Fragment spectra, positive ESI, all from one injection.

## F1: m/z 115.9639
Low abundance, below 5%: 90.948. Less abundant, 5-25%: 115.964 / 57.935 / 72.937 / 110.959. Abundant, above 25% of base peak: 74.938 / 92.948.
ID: Reads as inorganic or metal-containing ion. RT = 12.0 min

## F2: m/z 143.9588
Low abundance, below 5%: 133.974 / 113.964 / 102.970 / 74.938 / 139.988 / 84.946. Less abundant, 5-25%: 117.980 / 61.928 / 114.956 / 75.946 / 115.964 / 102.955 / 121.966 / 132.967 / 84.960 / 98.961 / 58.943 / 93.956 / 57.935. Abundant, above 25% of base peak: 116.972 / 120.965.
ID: Reads as inorganic or metal-containing ion. RT = 12.0 min

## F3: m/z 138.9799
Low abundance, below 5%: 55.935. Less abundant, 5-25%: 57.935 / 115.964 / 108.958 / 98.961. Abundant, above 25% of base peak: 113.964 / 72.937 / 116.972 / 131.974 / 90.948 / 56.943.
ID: Reads as inorganic or metal-containing ion. RT = 12.0 min

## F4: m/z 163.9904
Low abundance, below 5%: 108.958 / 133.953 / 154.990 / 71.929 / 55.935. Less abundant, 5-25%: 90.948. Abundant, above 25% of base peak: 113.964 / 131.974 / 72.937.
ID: Reads as inorganic or metal-containing ion. RT = 12.0 min

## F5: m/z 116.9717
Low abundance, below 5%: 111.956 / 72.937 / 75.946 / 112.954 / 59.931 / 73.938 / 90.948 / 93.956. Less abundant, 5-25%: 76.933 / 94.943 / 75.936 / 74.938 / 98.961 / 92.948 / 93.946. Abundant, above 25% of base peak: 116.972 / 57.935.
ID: Reads as inorganic or metal-containing ion. RT = 12.0 min

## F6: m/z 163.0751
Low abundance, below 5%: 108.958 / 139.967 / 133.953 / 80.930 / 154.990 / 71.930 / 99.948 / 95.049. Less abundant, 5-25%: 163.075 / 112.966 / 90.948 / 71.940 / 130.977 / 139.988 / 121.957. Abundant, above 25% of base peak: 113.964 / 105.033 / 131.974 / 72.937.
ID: Ion formula C10H11O2+; adduct and structure open. Some main peaks are unassigned, so the spectrum may be mixed. RT = 11.9 min

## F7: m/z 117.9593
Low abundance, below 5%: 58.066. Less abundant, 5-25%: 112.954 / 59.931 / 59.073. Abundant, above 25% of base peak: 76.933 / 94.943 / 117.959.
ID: Reads as inorganic or metal-containing ion. RT = 12.0 min

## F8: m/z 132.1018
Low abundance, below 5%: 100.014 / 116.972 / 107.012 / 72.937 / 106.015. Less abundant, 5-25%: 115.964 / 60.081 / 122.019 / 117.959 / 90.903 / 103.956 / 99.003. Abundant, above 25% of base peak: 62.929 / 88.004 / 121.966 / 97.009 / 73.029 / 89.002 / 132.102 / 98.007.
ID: Best ion formula, uncertain: C6H14NO2+. Some main peaks are unassigned, so the spectrum may be mixed. RT = 11.9 min

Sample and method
Acquired on: Q Exactive
This injection: method: C18 reversed-phase, positive mode, Q Exactive DDA; run type: blank
Data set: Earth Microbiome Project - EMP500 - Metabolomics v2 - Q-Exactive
